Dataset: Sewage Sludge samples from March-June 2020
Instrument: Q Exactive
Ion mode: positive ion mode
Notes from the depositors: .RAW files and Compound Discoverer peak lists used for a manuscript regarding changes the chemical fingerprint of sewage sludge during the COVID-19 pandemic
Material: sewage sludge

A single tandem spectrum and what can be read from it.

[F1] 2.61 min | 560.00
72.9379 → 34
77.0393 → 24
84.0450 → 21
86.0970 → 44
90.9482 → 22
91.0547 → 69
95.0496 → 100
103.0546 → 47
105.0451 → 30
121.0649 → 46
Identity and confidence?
Likely inorganic or metal-containing ion. A better scan would help confirm this.
